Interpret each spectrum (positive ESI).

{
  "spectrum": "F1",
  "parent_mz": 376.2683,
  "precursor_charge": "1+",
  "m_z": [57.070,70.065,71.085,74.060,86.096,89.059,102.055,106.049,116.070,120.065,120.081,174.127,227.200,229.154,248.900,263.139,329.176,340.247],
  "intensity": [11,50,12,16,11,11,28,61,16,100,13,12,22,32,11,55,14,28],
  "ion": ["C4H9+","C4H8N+","C5H11+","C3H8NO+","C5H12N+","C4H9O2+","C4H8NO2+","C3H8NO3+","C5H10NO2+","C4H10NO3+","C8H10N+","C12H16N+","C14H27O2+","","","","","C19H34NO4+ loss of 2 H2O"]
}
Best ion formula, uncertain: C19H38NO6+. Estimated probability 0.71. It comes off at 12.4 min.

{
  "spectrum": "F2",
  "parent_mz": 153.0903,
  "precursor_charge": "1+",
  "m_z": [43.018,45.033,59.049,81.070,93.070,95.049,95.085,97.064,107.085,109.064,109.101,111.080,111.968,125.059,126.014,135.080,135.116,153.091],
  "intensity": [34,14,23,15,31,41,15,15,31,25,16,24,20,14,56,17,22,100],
  "ion": ["C2H3O+","C2H5O+","C3H7O+ loss of C6H6O","C6H9+ loss of C3H4O2","C7H9+ loss of C2H4O2","C6H7O+ loss of C3H6O","C7H11+ loss of C2H2O2","C6H9O+ loss of C3H4O","C8H11+ loss of CH2O2","C7H9O+ loss of C2H4O","C8H13+ loss of CO2","C7H11O+ loss of C2H2O","","C7H9O2+ loss of C2H4","","C9H11O+ loss of H2O","","C9H13O2+ precursor"]
}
Ion C9H13O2+, likely [M+H]+ of C9H12O2; structure open. Estimated probability 0.94. It comes off at 12.3 min.

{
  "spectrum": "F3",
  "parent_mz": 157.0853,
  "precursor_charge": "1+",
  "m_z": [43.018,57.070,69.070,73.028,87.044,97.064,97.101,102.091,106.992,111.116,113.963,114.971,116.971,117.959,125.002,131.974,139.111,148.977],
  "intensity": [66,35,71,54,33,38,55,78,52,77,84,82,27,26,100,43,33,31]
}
Ion C8H13O3+, likely [M+H]+ of C8H12O3; structure open. Some main peaks are unassigned, so the spectrum may be mixed. It comes off at 12.4 min.

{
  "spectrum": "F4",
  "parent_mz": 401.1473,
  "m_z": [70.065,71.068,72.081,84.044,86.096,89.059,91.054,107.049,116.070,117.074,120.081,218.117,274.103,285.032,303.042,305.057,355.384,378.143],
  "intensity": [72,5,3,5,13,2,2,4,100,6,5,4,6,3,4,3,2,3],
  "ion": ["C4H8N+","","","C4H6NO+","C5H12N+","","","C7H7O+","C5H10NO2+","","C8H10N+","","C10H16N3O6+","","","","",""]
}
Best ion formula, uncertain: C16H25N4O6S+. Estimated probability 0.60. It comes off at 12.4 min.

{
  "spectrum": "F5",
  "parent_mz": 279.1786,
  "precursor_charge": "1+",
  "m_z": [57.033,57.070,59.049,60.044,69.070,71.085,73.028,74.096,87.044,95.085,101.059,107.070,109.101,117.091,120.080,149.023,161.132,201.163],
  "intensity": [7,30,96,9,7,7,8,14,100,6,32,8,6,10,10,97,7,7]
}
Fragments with one fitting formula: 161.132 C12H17+, 117.091 C6H13O2+, 109.101 C8H13+, 107.070 C4H11O3+, 101.059 C5H9O2+, 95.085 C7H11+, 87.044 C4H7O2+, 74.096 C4H12N+, 73.028 C3H5O2+, 71.085 C5H11+, 69.070 C5H9+, 60.044 C2H6NO+, 59.049 C3H7O+, 57.070 C4H9+, 57.033 C3H5O+. No confident formula. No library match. It comes off at 12.4 min.

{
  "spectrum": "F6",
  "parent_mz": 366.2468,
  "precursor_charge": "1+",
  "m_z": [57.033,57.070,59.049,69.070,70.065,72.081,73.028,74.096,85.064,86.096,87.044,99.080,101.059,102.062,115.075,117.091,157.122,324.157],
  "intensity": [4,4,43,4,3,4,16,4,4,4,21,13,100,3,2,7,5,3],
  "ion": ["C3H5O+","C4H9+","C3H7O+","C5H9+","","","C3H5O2+","","C5H9O+","","C4H7O2+","C6H11O+","C5H9O2+","","","C6H13O2+","C9H17O2+",""]
}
Ion C17H36NO7+, likely [M+NH4]+ of C17H32O7; structure open. Estimated probability 0.78. It comes off at 12.2 min.

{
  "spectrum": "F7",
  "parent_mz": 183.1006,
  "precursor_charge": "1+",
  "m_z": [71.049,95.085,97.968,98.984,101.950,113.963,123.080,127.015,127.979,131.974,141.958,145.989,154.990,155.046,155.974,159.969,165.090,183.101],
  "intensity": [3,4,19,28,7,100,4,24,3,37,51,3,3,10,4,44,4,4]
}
Best ion formula, uncertain: C10H15O3+. The call may need more than this one scan. Some main peaks are unassigned, so the spectrum may be mixed. It comes off at 12.4 min.

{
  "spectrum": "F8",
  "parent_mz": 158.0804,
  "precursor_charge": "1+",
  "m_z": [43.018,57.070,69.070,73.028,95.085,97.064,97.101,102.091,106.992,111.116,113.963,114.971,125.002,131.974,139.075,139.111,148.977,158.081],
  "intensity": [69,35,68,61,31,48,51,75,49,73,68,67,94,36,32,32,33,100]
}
Best ion formula, uncertain: C7H12NO3+. The call may need more than this one scan. It comes off at 12.4 min.

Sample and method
Source: Archangium primigenium
Acquired on: Orbitrap Fusion
Method: Orbitrap Fusion
Project: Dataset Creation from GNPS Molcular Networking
Keywords: Archangium
Accession: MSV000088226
